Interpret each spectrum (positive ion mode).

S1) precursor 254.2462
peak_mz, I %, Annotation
95.0850, 3, C7H11+ (loss of C9H21NO)
97.1006, 5, C7H13+ (loss of C9H19NO)
100.0752, 2, C5H10NO+ (loss of C11H22)
109.1008, 3, C8H13+ (loss of C8H19NO)
111.0801, 2, C7H11O+ (loss of C9H21N)
111.1164, 2, C8H15+ (loss of C8H17NO)
114.0910, 5, C6H12NO+ (loss of C10H20)
121.1008, 3, C9H13+ (loss of C7H19NO)
123.1164, 3, C9H15+ (loss of C7H17NO)
128.1067, 4, C7H14NO+ (loss of C9H18)
135.1165, 5, C10H15+ (loss of C6H17NO)
137.1322, 2, C10H17+ (loss of C6H15NO)
142.1223, 3, C8H16NO+ (loss of C8H16)
149.1321, 5, 
156.1380, 3, C9H18NO+ (loss of C7H14)
163.1478, 4, 
170.1536, 2, C10H20NO+ (loss of C6H12)
184.1692, 2, C11H22NO+ (loss of C5H10)
198.1849, 2, C12H24NO+ (loss of C4H8)
219.2101, 25, C16H27+ (loss of H2O + NH3)
237.2206, 25, C16H29O+ (loss of NH3)
254.2471, 100, C16H32NO+ (precursor)
Tentatively the lipid FA 16:1 amide (C16H31NO, [M+H]+). It comes off at 26.4 min.

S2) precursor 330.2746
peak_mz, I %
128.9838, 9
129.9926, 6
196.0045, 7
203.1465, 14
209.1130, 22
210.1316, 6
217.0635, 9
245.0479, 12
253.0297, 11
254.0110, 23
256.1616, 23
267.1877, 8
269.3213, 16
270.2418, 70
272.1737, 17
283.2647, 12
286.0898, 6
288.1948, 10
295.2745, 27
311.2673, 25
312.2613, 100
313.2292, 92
The ion is C20H37NNaO+. Another ion of the same compound would help confirm this. It comes off at 26.9 min.

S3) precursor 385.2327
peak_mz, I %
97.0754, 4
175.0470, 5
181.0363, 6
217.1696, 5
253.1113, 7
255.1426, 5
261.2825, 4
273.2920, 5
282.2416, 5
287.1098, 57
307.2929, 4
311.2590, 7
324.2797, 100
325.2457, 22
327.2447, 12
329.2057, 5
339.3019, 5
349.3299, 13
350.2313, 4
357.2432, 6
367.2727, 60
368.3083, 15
Tentative composition C22H34NaO4+. This scan alone may not settle the call. It comes off at 26.7 min.

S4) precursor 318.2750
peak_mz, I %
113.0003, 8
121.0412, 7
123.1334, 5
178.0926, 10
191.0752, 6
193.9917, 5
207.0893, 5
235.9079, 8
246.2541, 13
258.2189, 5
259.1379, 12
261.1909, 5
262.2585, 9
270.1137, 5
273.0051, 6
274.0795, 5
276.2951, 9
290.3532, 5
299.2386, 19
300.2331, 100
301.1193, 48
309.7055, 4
The ion is C19H37NNaO+. Another ion of the same compound would help confirm this. It comes off at 27.2 min.

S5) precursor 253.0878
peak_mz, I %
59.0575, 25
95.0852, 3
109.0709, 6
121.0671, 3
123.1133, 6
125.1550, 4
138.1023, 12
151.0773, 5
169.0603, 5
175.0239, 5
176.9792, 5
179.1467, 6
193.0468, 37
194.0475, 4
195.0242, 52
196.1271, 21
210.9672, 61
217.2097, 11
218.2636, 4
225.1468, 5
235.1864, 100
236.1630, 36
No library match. No formula scored well. Small ions: 138.1023 C7H12N3+. It comes off at 26.7 min.

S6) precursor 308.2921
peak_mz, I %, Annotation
95.0850, 26, C7H11+
97.1006, 17, C7H13+
109.1008, 25, C8H13+ (loss of C12H25NO)
111.1164, 10, C8H15+ (loss of C12H23NO)
114.0910, 12, C6H12NO+ (loss of C14H26)
121.1008, 13, C9H13+ (loss of C11H25NO)
123.1164, 17, C9H15+ (loss of C11H23NO)
128.1067, 11, C7H14NO+ (loss of C13H24)
133.1008, 9, C10H13+ (loss of C10H25NO)
135.1165, 14, C10H15+ (loss of C10H23NO)
137.1322, 11, C10H17+ (loss of C10H21NO)
142.1224, 9, C8H16NO+ (loss of C12H22)
147.1165, 10, C11H15+ (loss of C9H23NO)
149.1322, 11, C11H17+ (loss of C9H21NO)
161.1321, 11, C12H17+ (loss of C8H21NO)
163.1479, 9, C12H19+ (loss of C8H19NO)
175.1478, 11, 
177.1634, 10, C13H21+ (loss of C7H17NO)
189.1634, 9, 
273.2571, 65, C20H33+ (loss of H2O + NH3)
291.2674, 100, C20H35O+ (loss of NH3)
308.2940, 71, C20H38NO+ (precursor)
Probably FA 20:2 amide, C20H37NO, as [M+H]+. It comes off at 25.8 min.

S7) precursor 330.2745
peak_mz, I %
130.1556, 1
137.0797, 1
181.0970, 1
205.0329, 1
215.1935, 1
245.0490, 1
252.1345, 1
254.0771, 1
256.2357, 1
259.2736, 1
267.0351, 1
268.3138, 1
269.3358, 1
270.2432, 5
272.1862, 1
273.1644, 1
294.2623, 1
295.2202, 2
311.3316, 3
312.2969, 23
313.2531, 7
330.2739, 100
The ion is C20H37NNaO+. Another ion of the same compound would help confirm this. It comes off at 25.9 min.

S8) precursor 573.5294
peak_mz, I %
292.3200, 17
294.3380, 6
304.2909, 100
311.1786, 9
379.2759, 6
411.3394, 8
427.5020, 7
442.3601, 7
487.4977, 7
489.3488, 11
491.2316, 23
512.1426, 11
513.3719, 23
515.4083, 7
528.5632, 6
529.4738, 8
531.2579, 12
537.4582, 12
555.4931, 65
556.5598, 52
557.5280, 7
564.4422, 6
Tentative composition C35H70N2NaO2+. Another ion of the same compound would help confirm this. Some main peaks are unassigned, so the spectrum may be mixed. It comes off at 26.4 min.

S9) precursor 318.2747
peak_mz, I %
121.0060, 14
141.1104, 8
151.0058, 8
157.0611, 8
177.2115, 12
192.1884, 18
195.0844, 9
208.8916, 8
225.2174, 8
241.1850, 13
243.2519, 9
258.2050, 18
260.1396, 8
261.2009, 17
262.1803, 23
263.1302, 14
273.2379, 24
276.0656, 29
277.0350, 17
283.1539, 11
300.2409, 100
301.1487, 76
The ion is C19H37NNaO+. Another ion of the same compound would help confirm this. It comes off at 26.2 min.

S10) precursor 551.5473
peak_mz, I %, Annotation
97.1002, 5, C7H13+
109.1008, 4, 
121.1016, 3, 
128.9527, 11, 
164.9209, 7, 
165.1082, 4, 
247.2408, 7, C18H31+
265.2517, 6, C18H33O+
270.2784, 100, C17H36NO+
282.2783, 33, C18H36NO+
300.0491, 3, 
495.2648, 9, 
C35H71N2O2+; most likely C35H70N2O2 as [M+H]+. No structure assigned. It comes off at 26.2 min.
Structure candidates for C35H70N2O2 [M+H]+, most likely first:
  N-[(heptadecanoylamino)methyl]heptadecanamide, CCCCCCCCCCCCCCCCC(=O)NCNC(=O)CCCCCCCCCCCCCCCC (43%)
  CC(C)CCCCCCCCCCCCCC(=O)NCNC(=O)CCCCCCCCCCCCCC(C)C (in silico) (3%)
  none of these (54%)

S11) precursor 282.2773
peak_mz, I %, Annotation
95.0851, 8, C7H11+ (loss of C11H25NO)
97.1007, 12, C7H13+ (loss of C11H23NO)
100.0752, 6, C5H10NO+ (loss of C13H26)
109.1008, 7, C8H13+ (loss of C10H23NO)
111.0801, 5, C7H11O+ (loss of C11H25N)
111.1164, 9, C8H15+ (loss of C10H21NO)
114.0910, 10, C6H12NO+ (loss of C12H24)
121.1009, 7, C9H13+ (loss of C9H23NO)
123.1165, 4, C9H15+ (loss of C9H21NO)
125.0958, 5, C8H13O+ (loss of C10H23N)
128.1067, 9, C7H14NO+ (loss of C11H22)
135.1165, 11, C10H15+ (loss of C8H21NO)
139.1115, 5, C9H15O+ (loss of C9H21N)
142.1224, 6, C8H16NO+ (loss of C10H20)
149.1322, 10, C11H17+ (loss of C7H19NO)
156.1380, 5, C9H18NO+ (loss of C9H18)
163.1479, 7, 
170.1535, 4, C10H20NO+ (loss of C8H16)
177.1634, 5, 
247.2414, 34, C18H31+ (loss of H2O + NH3)
265.2521, 32, C18H33O+ (loss of NH3)
282.2783, 100, C18H36NO+ (precursor)
Tentatively the lipid FA 18:1 amide (C18H35NO, [M+H]+). It comes off at 26.3 min.

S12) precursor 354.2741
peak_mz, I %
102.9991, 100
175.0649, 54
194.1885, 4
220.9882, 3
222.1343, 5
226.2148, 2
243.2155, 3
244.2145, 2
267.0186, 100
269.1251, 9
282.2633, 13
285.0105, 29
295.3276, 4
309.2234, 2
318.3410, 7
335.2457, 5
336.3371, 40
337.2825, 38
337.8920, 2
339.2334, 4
Tentative composition C22H37NNaO+. Another ion of the same compound would help confirm this. Some main peaks are unassigned, so the spectrum may be mixed. It comes off at 26.0 min.

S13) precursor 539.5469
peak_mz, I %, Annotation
128.9529, 10, 
184.0730, 2, 
234.9164, 10, 
270.2783, 100, C17H36NO+
420.8546, 4, 
479.8655, 5, 
Tentative composition C34H71N2O2+. It comes off at 26.5 min.

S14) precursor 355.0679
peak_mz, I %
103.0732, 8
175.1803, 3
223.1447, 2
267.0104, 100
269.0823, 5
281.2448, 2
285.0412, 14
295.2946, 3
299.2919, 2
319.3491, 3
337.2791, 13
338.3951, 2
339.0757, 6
Reads as siloxane background ion. This scan alone may not settle the call. It comes off at 25.9 min.

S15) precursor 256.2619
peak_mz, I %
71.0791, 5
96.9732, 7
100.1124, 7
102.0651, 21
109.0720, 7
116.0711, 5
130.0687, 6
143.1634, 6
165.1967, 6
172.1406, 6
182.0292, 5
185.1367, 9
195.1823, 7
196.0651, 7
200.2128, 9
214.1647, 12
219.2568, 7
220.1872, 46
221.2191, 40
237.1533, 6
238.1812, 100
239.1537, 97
Tentative composition C16H34NO+. Some main peaks are unassigned, so the spectrum may be mixed. It comes off at 26.8 min.

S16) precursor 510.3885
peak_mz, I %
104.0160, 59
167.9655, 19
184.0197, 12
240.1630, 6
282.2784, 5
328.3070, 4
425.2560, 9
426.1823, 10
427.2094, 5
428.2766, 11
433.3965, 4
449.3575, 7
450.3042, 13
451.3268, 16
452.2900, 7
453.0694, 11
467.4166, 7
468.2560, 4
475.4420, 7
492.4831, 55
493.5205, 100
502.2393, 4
Tentative composition C26H57NO6P+. Some main peaks are unassigned, so the spectrum may be mixed. It comes off at 26.1 min.

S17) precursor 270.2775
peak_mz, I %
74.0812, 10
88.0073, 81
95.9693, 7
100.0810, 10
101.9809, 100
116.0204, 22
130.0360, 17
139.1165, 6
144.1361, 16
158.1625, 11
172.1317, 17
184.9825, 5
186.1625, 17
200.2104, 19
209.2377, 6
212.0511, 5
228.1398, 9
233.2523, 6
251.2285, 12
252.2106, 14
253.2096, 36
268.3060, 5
Tentative composition C17H36NO+. It comes off at 26.2 min.

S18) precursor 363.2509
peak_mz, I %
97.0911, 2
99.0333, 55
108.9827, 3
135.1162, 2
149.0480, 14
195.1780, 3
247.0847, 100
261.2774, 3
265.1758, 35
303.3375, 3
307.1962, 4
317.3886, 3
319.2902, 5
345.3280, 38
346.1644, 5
The ion is C22H35O4+. This scan alone may not settle the call. Some main peaks are unassigned, so the spectrum may be mixed. It comes off at 26.4 min.

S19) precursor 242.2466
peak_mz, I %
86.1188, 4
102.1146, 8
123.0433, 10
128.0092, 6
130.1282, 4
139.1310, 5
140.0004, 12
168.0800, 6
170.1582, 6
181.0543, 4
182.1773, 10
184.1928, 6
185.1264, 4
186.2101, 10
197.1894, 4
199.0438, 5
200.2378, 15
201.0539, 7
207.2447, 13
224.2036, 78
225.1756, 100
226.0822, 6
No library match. No formula scored well. Losses from the precursor: C2H2O to 200.2378. It comes off at 26.0 min.

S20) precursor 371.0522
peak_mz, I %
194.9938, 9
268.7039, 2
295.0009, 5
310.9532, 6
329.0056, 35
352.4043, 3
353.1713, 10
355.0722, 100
Reads as metal adduct ion. This scan alone may not settle the call. It comes off at 26.3 min.

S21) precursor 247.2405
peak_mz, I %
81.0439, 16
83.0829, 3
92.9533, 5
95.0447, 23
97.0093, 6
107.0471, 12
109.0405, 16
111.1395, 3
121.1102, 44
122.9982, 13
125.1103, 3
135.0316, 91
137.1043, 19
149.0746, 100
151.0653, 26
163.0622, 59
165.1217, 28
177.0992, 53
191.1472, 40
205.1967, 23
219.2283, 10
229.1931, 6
The ion is C18H31+. This scan alone may not settle the call. Some main peaks are unassigned, so the spectrum may be mixed. It comes off at 26.7 min.

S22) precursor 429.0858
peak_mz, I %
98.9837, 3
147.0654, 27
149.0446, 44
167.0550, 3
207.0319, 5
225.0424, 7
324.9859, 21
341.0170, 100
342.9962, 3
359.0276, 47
Reads as siloxane background ion. It comes off at 27.0 min.

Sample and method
Species: Homo sapiens
Instrument: LTQ Orbitrap Velos
Sample: material: Calu-3 2B4 cells; method: lipidomics, positive mode; treatment: MERS-CoV delta4b mutant infection; time: 7 hours
Study: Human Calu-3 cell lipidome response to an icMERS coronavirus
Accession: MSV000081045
